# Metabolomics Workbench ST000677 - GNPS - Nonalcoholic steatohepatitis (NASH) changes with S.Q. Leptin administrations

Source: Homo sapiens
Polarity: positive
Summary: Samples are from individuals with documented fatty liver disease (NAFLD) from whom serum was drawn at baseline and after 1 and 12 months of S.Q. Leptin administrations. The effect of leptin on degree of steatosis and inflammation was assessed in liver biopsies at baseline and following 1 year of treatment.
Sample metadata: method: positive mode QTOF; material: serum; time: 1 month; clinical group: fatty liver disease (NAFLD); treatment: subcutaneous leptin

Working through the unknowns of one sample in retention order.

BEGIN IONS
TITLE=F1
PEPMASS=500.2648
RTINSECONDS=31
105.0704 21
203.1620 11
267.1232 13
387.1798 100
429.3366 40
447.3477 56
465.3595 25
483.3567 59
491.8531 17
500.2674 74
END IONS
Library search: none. No confident formula. Fragments with one fitting formula: 105.0704 C8H9+.

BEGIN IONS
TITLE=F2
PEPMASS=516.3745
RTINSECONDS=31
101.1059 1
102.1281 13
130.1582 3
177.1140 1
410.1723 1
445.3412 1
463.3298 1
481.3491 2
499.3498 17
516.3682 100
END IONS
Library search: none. No confident formula. Fragments with one fitting formula: 130.1582 C8H20N+, 102.1281 C6H16N+.

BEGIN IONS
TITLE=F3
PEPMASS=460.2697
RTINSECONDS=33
119.0861 83 C9H11+
135.0810 27 C9H11O+
281.1406 17 C18H19NO2+•
415.2130 98 C24H31O6+ loss of C2H7N
460.2712 100 C26H38NO6+ precursor
END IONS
Best ion formula, uncertain: C26H38NO6+. (p = 0.59)

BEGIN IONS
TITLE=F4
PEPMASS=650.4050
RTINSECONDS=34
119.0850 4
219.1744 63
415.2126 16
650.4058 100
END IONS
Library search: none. Formula candidates: C39H56NO7+ 0.10. Fragments with one fitting formula: 119.0850 C9H11+.

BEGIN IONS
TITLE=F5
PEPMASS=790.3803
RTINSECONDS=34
105.0701 4 C8H9+
267.1226 7 C14H19O5+
387.1793 100 C22H27O6+
404.2065 66 C22H30NO6+
790.3832 34 C44H56NO12+ precursor
END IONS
Likely formula C22H26O6 ([2M+NH4]+, ion C44H56NO12+). This ion alone may not settle the call. (p = 0.75)

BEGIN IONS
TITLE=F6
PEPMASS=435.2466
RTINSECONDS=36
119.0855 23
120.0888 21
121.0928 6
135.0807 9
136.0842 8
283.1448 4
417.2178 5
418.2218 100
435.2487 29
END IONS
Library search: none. No confident formula. Fragments with one fitting formula: 135.0807 C9H11O+, 119.0855 C9H11+.

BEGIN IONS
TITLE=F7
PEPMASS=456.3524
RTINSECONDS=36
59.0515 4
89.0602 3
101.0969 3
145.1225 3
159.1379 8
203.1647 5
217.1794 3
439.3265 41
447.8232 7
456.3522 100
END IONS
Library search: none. No confident formula. Fragments with one fitting formula: 145.1225 C8H17O2+, 101.0969 C6H13O+, 89.0602 C4H9O2+.

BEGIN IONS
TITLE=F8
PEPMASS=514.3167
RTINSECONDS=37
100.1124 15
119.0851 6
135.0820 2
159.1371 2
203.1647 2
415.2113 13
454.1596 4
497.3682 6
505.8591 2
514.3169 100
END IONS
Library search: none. No confident formula. Fragments with one fitting formula: 119.0851 C9H11+, 100.1124 C6H14N+.

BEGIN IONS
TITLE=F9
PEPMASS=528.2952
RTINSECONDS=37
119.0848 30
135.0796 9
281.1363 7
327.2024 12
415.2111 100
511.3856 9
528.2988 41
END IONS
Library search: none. Formula candidates: C28H43NNaO7+ 0.11. Fragments with one fitting formula: 119.0848 C9H11+.

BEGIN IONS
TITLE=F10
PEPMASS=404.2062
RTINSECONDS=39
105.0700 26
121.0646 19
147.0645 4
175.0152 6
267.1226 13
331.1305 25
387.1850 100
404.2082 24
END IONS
Likely formula C22H26O6 ([M+NH4]+, ion C22H30NO6+).

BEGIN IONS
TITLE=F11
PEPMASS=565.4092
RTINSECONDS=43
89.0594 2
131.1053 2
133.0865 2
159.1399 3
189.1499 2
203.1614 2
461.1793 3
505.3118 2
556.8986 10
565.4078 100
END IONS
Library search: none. No confident formula. Fragments with one fitting formula: 133.0865 C6H13O3+, 89.0594 C4H9O2+. Often a marker: 133.0865 (polyethylene glycol unit), 89.0594 (polyethylene glycol unit); isomers are possible.

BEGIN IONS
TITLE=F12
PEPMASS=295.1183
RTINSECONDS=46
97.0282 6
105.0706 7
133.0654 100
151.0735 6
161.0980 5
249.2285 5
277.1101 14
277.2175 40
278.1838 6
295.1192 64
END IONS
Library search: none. No confident formula. Losses from the precursor: C6H10O5 to 133.0654. Fragments with one fitting formula: 105.0706 C8H9+.

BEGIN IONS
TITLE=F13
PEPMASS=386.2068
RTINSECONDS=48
83.0511 7
175.0167 5
257.0586 10 C11H14O5P+
313.1208 88 C15H22O5P+ loss of C4H11N
369.1830 100 C19H30O5P+ loss of NH3
386.2107 20 C19H33NO5P+ precursor
END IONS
Best ion formula, uncertain: C19H33NO5P+. (p = 0.57)

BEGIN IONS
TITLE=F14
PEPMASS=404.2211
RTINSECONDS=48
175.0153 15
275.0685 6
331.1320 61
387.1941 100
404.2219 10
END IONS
Likely metal adduct ion. (p = 0.57)

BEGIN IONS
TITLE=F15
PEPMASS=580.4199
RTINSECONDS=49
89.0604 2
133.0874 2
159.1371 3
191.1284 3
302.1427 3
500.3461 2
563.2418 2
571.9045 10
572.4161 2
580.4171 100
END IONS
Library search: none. No confident formula. Fragments with one fitting formula: 89.0604 C4H9O2+. Often a marker: 89.0604 (polyethylene glycol unit); isomers are possible.

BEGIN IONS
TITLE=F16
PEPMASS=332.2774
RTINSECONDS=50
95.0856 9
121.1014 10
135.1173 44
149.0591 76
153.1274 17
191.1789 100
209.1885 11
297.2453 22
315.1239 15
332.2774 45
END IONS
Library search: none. No confident formula. Fragments with one fitting formula: 121.1014 C9H13+, 95.0856 C7H11+.

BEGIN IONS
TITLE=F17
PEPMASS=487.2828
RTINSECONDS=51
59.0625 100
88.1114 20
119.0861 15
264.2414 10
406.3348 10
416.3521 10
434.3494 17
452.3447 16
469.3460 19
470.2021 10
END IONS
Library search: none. No confident formula. Fragments with one fitting formula: 119.0861 C9H11+, 88.1114 C5H14N+.

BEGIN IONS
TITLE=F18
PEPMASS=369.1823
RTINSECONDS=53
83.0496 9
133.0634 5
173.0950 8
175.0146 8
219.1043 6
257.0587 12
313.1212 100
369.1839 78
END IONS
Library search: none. Formula candidates: C19H30O5P+ 0.21. Fragments with one fitting formula: 83.0496 C5H7O+.

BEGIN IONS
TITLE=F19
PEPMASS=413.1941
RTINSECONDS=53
59.0624 4
115.0773 11
119.0855 8 C9H11+
133.0650 84 C9H9O+
135.0785 5
151.0769 6
263.1263 25 C15H19O4+
279.1233 75 C15H19O5+
395.1841 12 C24H27O5+ loss of H2O
413.1958 100 C24H29O6+ precursor
END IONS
Likely formula C24H28O6 ([M+H]+, ion C24H29O6+). (p = 0.89)

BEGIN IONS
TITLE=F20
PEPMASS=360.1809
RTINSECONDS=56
105.0340 17 C7H5O+
163.0756 100 C10H11O2+
343.1565 21
360.1818 8 C20H26NO5+ precursor
END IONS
Tentatively Di(propylene glycol) dibenzoate, CC(COCC(C)OC(=O)c1ccccc1)OC(=O)c1ccccc1 or a related isomer (C20H22O5, [M+NH4]+). (p = 0.58).
Structure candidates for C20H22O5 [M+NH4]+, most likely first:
- Di(propylene glycol) dibenzoate, CC(COCC(C)OC(=O)c1ccccc1)OC(=O)c1ccccc1 (0.40)
- 3-(3-benzoyloxypropoxy)propyl benzoate, O=C(OCCCOCCCOC(=O)c1ccccc1)c1ccccc1 (0.08)
- 2-(2-benzoyloxypropoxy)propyl benzoate, CC(COC(=O)c1ccccc1)OCC(C)OC(=O)c1ccccc1 (0.04)
- 2-(1-benzoyloxypropan-2-yloxy)propyl benzoate, CC(COC(=O)c1ccccc1)OC(C)COC(=O)c1ccccc1 (0.03)
- something else (0.45)

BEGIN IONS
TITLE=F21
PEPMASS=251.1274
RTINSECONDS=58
105.0696 10 C8H9+
133.0643 100 C9H9O+
149.0238 10 C8H5O3+
251.1282 35 C14H19O4+ precursor
END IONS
Likely formula C14H18O4 ([M+H]+, ion C14H19O4+). Likely class: Benzene and substituted derivatives. (p = 0.80)

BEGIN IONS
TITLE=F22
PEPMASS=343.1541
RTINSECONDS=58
105.0338 22 C7H5O+
163.0750 100 C10H11O2+
302.1425 5
343.1544 14 C20H23O5+ precursor
END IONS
[M+H]+ of C20H22O5; best candidate, uncertain: Di(propylene glycol) dibenzoate, CC(COCC(C)OC(=O)c1ccccc1)OC(=O)c1ccccc1. Likely class: Benzene and substituted derivatives. (p = 0.69).
Structure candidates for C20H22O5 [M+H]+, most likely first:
- Di(propylene glycol) dibenzoate, CC(COCC(C)OC(=O)c1ccccc1)OC(=O)c1ccccc1 (0.69)
- 2-(2-benzoyloxypropoxy)propyl benzoate, CC(COC(=O)c1ccccc1)OCC(C)OC(=O)c1ccccc1 (0.09)
- 3-(3-benzoyloxypropoxy)propyl benzoate, O=C(OCCCOCCCOC(=O)c1ccccc1)c1ccccc1 (0.08)
- 2-(1-benzoyloxypropan-2-yloxy)propyl benzoate, CC(COC(=O)c1ccccc1)OC(C)COC(=O)c1ccccc1 (0.08)
- something else (0.06)

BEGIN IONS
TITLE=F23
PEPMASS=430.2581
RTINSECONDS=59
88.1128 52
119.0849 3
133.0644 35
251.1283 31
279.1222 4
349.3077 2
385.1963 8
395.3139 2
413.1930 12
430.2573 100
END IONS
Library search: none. Formula candidates: C18H41NO8P+ 0.16; C25H36NO5+ 0.16. Fragments with one fitting formula: 119.0849 C9H11+, 88.1128 C5H14N+.

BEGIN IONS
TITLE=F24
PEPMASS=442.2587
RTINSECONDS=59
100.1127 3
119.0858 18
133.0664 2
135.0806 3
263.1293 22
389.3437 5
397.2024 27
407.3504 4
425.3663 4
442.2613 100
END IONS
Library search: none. Formula candidates: C26H36NO5+ 0.27. Fragments with one fitting formula: 135.0806 C9H11O+, 119.0858 C9H11+, 100.1127 C6H14N+.

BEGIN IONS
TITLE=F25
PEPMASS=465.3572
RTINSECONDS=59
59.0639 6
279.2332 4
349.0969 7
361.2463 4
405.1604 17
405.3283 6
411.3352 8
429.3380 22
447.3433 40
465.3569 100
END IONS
Best ion formula, uncertain: C28H49O5+. A better scan would help confirm this.

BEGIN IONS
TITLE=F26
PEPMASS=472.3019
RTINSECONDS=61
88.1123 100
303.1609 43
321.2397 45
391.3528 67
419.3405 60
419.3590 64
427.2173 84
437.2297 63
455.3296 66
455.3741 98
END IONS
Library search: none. No confident formula. Fragments with one fitting formula: 88.1123 C5H14N+.

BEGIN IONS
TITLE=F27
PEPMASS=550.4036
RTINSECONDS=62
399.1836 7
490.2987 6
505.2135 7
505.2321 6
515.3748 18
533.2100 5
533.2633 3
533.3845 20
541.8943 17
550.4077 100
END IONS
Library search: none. No confident formula.

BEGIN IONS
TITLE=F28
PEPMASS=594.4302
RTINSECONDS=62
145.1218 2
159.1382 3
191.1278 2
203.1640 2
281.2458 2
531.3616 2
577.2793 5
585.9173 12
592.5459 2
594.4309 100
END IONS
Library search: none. No confident formula. Fragments with one fitting formula: 159.1382 C9H19O2+.

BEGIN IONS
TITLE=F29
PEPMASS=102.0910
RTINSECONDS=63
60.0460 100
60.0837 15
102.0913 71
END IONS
Best ion formula, uncertain: C5H12NO+.

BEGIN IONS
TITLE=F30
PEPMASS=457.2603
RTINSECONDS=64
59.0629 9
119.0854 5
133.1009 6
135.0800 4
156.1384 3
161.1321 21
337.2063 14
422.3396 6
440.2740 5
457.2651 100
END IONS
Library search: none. No confident formula. Fragments with one fitting formula: 161.1321 C12H17+, 156.1384 C9H18NO+, 133.1009 C10H13+, 119.0854 C9H11+.

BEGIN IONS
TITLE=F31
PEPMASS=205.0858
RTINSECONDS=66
103.0090 4
118.0825 4
121.0309 5
145.0045 11
149.0226 100 C8H5O3+ from *C(=O)c1ccccc1C(=O)O
188.0965 6
205.0871 12 C12H13O3+ precursor
END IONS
[M+H-H2O]+ of C12H14O4, probably Monobutyl phthalate, CCCCOC(=O)c1ccccc1C(=O)O. A better scan would help confirm this. (p = 0.76).
Structure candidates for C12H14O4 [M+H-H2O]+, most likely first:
- Monobutyl phthalate, CCCCOC(=O)c1ccccc1C(=O)O (0.76)
- something else (0.24)

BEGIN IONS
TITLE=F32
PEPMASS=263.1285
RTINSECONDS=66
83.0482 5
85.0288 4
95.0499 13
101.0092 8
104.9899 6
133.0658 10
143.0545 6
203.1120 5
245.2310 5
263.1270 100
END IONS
Best ion formula, uncertain: C15H19O4+. A better scan would help confirm this.

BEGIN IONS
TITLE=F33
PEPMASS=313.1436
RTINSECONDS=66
91.0543 77 C7H7+
149.0228 100 C8H5O3+
205.0856 32 C12H13O3+
239.0696 5 C15H11O3+ loss of C4H10O
313.1433 42 C19H21O4+ precursor
END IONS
[M+H]+ of C19H20O4; probably Benzyl butyl phthalate, CCCCOC(=O)c1ccccc1C(=O)OCc1ccccc1 or a near isomer. (p = 0.81).
Structure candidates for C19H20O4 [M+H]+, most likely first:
- Benzyl butyl phthalate, CCCCOC(=O)c1ccccc1C(=O)OCc1ccccc1 (0.45)
- something else (0.55)

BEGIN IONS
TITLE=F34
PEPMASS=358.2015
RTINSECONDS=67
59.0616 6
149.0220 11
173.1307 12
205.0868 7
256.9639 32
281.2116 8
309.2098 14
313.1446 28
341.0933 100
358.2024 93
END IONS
Best ion formula, uncertain: C21H28NO4+. The call may need more than this one scan.
